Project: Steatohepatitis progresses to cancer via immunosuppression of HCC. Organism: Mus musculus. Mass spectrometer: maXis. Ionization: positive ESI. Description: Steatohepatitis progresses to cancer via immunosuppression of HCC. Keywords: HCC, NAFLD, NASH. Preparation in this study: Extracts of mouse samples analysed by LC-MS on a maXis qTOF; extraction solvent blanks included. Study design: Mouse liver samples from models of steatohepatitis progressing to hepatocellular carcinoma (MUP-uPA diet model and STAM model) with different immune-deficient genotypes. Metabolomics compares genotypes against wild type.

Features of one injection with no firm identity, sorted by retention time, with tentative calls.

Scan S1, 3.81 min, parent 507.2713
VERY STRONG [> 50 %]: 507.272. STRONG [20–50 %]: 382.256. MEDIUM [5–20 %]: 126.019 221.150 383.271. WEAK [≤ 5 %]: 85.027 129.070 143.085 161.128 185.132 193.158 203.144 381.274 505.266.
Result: By mass alone: 143.085 C11H11+, 129.070 C10H9+. No confident formula. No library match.

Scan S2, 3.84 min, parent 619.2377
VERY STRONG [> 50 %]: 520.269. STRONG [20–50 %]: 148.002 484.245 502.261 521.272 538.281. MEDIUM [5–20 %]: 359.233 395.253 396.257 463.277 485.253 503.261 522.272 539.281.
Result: Tentatively 3-Sulfocholyltaurine, CC(CCC(=O)NCCS(=O)(=O)O)C1CCC2C3C(O)CC4CC(OS(=O)(=O)O)CCC4(C)C3CC(O)C12C or a related isomer (C26H45NO10S2, [M+Na]+). Class: Steroids and steroid derivatives. What was isolated is the M+1 isotope of that ion. (p = 0.51)

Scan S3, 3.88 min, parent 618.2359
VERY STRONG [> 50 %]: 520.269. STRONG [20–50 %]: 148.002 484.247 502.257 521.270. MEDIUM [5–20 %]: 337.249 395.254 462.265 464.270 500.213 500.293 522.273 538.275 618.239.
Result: Tentatively 3-Sulfocholyltaurine, CC(CCC(=O)NCCS(=O)(=O)O)C1CCC2C3C(O)CC4CC(OS(=O)(=O)O)CCC4(C)C3CC(O)C12C or a related isomer (C26H45NO10S2, [M+Na]+). Class: Steroids and steroid derivatives. (p = 0.52).
Possible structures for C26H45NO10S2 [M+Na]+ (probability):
  0.18 3-Sulfocholyltaurine, CC(CCC(=O)NCCS(=O)(=O)O)C1CCC2C3C(O)CC4CC(OS(=O)(=O)O)CCC4(C)C3CC(O)C12C
  0.06 CC(CCC(=O)NCCS(=O)(=O)O)C1CCC2C3C(OS(=O)(=O)O)CC4CC(O)CCC4(C)C3CC(O)C12C
  0.03 CC(CCC(=O)NCCS(=O)(=O)O)C1CCC2C3C(O)CC4CC(O)CCC4(C)C3CC(OS(=O)(=O)O)C12C (in silico)
  0.73 other
Peak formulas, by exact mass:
  500.213 C24H38NO6S2+
  520.269 C26H43NNaO6S+ (H2O4S lost)
  538.275 C26H45NNaO7S+ (SO3 lost)
  618.239 precursor

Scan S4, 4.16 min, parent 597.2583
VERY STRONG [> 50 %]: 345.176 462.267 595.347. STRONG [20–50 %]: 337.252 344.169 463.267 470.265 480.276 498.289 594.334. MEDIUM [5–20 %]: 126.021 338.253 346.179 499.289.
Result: Tentatively 3-Sulfocholyltaurine, CC(CCC(=O)NCCS(=O)(=O)O)C1CCC2C3C(O)CC4CC(OS(=O)(=O)O)CCC4(C)C3CC(O)C12C or a related isomer (C26H45NO10S2, [M+H]+). What was isolated is the M+1 isotope of that ion. (p = 0.51)

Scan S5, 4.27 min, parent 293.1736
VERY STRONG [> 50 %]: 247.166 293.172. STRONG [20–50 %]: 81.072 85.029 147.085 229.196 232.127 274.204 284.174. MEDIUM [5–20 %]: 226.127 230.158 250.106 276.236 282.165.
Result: Ion formula C17H25O4+; adduct and structure open. Much of the strong signal is not assigned to this ion.

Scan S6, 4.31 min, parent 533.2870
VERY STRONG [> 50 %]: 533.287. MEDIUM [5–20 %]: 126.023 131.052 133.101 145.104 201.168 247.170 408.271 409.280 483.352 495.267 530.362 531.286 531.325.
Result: By mass alone: 133.101 C10H13+. No confident formula. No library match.

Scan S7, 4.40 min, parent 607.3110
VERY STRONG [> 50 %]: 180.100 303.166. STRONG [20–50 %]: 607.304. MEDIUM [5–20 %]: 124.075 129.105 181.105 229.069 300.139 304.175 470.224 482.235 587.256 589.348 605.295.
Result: C33H43N4O7+; most likely C33H42N4O7 as [M+H]+. No structure assigned. This scan alone may not settle the call. (p = 0.83).
Peak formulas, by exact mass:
  124.075 C7H10NO+
  180.100 C10H14NO2+
  300.139 C21H18NO+
  304.175 C14H26NO6+
  470.224 C25H32N3O6+
  607.304 precursor

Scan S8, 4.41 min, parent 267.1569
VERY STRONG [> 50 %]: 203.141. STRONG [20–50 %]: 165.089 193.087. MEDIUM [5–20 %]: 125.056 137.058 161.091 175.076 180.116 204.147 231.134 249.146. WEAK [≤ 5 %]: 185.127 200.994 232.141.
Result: C15H23O4+; most likely C15H22O4 as [M+H]+. No structure assigned. This scan alone may not settle the call. (p = 0.70).
Peak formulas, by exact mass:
  137.058 C8H9O2+
  165.089 C10H13O2+
  203.141 C14H19O+ (CH2O2 + H2O lost)
  249.146 C15H21O3+ (H2O lost)
